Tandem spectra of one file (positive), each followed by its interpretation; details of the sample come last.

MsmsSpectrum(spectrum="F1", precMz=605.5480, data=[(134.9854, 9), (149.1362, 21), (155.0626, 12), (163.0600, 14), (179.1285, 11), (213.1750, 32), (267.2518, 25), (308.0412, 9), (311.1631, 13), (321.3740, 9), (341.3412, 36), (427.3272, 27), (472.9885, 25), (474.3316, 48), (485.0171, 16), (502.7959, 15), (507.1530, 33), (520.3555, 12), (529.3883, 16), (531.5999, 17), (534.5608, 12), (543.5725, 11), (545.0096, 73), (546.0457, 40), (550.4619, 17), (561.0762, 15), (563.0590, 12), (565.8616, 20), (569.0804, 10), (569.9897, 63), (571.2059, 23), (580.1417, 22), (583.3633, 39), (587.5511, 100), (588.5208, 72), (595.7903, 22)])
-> Best ion formula, uncertain: C39H73O4+. Much of the strong signal is not assigned to this ion. Retention 94 s.

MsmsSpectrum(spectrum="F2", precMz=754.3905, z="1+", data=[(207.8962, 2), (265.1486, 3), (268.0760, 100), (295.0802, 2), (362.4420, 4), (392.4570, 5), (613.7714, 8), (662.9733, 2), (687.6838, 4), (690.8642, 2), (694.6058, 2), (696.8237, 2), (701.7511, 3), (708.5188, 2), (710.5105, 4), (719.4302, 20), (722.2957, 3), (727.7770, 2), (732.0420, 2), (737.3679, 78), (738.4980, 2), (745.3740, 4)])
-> Mass differences fit NH3 to 737.3679. Ranked ion formulas (unconfirmed): C45H56NO9+ (38% of fragment height). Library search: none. Retention 182 s.

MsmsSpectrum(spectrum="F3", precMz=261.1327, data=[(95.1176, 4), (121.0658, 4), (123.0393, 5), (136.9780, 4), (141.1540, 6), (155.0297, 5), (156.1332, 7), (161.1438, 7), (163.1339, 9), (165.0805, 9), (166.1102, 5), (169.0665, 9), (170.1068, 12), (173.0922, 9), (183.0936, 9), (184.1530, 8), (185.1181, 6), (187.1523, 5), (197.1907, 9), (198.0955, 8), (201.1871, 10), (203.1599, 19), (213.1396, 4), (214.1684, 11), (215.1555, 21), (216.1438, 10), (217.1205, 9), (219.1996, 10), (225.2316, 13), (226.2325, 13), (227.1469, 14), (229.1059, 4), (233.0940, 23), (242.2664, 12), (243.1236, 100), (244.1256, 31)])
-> Mass differences fit H2O to 243.1236, H2S to 227.1469. Formula: undetermined. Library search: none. Retention 192 s.

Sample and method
Organism or sample type: Homo sapiens
Acquired on: LTQ Orbitrap Velos
Sample: treatment: MERS-CoV delta16 mutant infection; method: lipidomics, positive mode; material: Calu-3 2B4 cells; time: 12 hours
Title: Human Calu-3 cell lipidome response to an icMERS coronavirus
